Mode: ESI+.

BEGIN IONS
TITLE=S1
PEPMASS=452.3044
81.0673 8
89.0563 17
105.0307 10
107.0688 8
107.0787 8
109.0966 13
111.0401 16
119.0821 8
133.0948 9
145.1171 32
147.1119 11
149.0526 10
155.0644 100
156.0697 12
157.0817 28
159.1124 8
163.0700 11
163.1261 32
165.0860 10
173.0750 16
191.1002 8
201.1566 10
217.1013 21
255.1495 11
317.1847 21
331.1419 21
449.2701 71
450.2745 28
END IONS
Low-mass fragments fit 107.0688 C4H11O3+. Eluted at 398 s.

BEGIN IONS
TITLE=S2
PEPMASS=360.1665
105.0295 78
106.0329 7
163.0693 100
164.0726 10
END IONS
Unassigned. Eluted at 398 s.

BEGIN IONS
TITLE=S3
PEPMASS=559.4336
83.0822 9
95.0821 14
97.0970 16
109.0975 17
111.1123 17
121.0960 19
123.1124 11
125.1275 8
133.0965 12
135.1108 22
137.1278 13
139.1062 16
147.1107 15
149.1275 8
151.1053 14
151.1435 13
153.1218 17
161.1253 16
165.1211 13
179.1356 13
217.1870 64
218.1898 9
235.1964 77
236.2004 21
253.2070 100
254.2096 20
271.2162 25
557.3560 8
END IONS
Low-mass fragments fit 149.1275 C6H17N2O2+, 121.0960 C4H13N2O2+. Eluted at 399 s.

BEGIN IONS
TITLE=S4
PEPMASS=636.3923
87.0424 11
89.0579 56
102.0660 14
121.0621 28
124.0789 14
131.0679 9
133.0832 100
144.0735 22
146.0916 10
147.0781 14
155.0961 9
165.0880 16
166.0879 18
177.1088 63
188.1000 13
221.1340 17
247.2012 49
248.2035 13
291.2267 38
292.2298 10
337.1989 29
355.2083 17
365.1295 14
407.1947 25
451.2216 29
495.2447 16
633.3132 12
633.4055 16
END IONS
Low-mass fragments fit 87.0424 C4H7O2+. Eluted at 407 s.

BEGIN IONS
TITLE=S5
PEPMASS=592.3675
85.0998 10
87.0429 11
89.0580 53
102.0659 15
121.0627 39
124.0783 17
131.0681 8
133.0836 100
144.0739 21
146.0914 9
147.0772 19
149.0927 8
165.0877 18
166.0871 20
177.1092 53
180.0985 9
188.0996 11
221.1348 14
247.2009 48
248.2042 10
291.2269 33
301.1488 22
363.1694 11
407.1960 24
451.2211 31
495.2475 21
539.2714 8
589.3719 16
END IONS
Low-mass fragments fit 87.0429 C4H7O2+, 85.0998 C6H13+. Eluted at 408 s.

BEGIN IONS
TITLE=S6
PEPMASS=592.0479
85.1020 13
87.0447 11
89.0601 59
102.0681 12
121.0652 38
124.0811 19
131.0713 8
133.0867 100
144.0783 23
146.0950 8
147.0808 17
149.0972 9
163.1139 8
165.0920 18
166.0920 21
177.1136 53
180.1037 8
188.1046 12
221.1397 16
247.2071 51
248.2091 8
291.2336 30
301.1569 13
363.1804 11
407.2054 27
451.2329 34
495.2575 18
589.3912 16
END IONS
Low-mass fragments fit 89.0601 C4H9O2+, 87.0447 C4H7O2+, 85.1020 C6H13+. Eluted at 408 s.

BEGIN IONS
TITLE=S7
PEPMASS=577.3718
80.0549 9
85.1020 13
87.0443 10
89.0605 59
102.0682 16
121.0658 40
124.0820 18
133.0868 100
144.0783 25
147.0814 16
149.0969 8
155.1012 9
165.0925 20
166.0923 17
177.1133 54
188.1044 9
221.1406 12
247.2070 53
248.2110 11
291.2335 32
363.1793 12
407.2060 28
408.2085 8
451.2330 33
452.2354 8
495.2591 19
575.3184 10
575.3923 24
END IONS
Low-mass fragments fit 89.0605 C4H9O2+, 87.0443 C4H7O2+, 85.1020 C6H13+. Eluted at 408 s.

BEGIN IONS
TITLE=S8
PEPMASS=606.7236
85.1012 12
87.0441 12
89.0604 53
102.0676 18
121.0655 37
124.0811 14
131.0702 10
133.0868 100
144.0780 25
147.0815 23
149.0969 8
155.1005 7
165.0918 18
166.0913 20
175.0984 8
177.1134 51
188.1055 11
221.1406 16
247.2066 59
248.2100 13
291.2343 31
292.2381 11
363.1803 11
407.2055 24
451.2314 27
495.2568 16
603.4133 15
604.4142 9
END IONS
Low-mass fragments fit 89.0604 C4H9O2+, 87.0441 C4H7O2+, 85.1012 C6H13+. Eluted at 409 s.

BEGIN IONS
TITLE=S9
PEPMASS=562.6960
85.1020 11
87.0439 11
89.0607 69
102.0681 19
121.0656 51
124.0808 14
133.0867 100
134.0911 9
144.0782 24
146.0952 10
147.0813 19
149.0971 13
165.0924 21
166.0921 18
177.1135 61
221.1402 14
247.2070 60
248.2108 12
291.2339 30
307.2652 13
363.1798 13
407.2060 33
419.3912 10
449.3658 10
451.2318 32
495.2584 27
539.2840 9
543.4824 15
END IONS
Low-mass fragments fit 89.0607 C4H9O2+, 87.0439 C4H7O2+, 85.1020 C6H13+. Eluted at 409 s.

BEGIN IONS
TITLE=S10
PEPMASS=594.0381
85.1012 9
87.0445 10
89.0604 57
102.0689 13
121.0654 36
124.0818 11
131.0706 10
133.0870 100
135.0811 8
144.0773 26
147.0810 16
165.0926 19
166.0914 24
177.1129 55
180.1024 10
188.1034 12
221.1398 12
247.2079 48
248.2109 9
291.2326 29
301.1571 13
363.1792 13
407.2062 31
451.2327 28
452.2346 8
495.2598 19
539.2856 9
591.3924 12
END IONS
Low-mass fragments fit 89.0604 C4H9O2+, 87.0445 C4H7O2+, 85.1012 C6H13+. Eluted at 409 s.

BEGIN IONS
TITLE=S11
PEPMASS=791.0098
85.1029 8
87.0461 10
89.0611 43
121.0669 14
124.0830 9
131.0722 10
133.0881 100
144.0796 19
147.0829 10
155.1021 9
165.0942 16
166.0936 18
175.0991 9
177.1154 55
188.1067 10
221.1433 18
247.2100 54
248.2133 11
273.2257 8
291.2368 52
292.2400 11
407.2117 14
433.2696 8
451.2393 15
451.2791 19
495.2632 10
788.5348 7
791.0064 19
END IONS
Low-mass fragments fit 89.0611 C4H9O2+, 87.0461 C4H7O2+, 85.1029 C6H13+. Eluted at 411 s.

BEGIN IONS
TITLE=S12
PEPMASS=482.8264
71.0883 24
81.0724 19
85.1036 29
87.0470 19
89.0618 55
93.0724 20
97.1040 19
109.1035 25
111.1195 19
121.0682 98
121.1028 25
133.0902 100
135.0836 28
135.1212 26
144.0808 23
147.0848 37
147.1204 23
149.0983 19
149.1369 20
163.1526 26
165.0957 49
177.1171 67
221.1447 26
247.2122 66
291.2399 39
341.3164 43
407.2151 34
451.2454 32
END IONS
Low-mass fragments fit 121.1028 C9H13+, 89.0618 C4H9O2+. Eluted at 419 s.

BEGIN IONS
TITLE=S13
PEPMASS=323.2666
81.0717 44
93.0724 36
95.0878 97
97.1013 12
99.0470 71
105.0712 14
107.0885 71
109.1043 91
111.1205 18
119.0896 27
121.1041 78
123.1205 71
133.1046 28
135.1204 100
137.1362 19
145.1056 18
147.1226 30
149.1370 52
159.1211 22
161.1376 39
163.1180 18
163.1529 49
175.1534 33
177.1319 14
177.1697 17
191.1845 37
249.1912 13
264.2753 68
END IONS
Low-mass fragments fit 97.1013 C7H13+, 81.0717 C6H9+. Eluted at 420 s.

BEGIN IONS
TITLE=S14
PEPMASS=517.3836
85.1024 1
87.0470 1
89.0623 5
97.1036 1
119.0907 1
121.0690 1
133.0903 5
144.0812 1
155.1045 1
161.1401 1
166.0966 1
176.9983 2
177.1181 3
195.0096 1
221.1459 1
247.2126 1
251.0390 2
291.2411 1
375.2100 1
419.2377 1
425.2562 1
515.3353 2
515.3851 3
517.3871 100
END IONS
Low-mass fragments fit 161.1401 C6H17N4O+, 85.1024 C6H13+. Eluted at 422 s.

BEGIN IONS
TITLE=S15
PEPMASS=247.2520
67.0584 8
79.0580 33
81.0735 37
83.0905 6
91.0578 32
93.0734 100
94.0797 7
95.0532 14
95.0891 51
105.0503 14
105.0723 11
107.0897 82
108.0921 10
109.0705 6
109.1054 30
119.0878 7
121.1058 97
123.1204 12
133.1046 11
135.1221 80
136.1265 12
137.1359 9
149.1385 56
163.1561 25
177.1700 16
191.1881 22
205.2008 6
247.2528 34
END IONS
Mass differences fit C4H8 to 191.1881. Low-mass fragments fit 163.1561 C6H19N4O+. Eluted at 425 s.

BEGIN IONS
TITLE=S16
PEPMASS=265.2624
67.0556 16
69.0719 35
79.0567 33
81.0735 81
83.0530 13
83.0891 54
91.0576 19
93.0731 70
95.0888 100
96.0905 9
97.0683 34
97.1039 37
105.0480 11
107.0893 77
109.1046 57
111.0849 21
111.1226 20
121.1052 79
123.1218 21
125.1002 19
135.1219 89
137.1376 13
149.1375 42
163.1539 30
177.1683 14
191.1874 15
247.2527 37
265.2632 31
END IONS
Ion formula probably C17H33N2+. Much of the strong signal is not assigned to this ion. Eluted at 426 s.

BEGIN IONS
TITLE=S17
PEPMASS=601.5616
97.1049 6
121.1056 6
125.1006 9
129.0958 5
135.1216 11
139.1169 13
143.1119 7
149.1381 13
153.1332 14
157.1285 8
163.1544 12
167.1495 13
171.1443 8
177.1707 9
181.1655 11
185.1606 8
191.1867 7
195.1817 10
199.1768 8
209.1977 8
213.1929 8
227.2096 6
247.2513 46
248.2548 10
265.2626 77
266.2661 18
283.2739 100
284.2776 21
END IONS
Low-mass fragments fit 163.1544 C6H19N4O+, 149.1381 C5H17N4O+. Eluted at 427 s.

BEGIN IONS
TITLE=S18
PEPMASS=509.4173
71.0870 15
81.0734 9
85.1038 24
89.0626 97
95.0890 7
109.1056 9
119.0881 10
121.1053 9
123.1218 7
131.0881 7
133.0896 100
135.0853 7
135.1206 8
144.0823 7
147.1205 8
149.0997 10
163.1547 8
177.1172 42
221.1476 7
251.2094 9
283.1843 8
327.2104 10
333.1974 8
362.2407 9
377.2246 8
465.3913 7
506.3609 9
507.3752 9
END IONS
Low-mass fragments fit 163.1547 C6H19N4O+, 71.0870 C5H11+. Eluted at 440 s.

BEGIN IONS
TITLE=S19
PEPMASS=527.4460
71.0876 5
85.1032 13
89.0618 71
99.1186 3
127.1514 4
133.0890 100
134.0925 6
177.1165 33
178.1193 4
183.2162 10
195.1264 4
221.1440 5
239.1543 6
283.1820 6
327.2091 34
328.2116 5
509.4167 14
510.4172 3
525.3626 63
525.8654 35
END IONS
Low-mass fragments fit 89.0618 C4H9O2+, 85.1032 C6H13+. Eluted at 454 s.

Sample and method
Sample origin: Homo sapiens
Acquired on: impact
Method: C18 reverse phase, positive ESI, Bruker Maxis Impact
Material: feces
Clinical group: healthy
Extract: methanol-water (1:1)
Title: SEED Grants - - Fecal
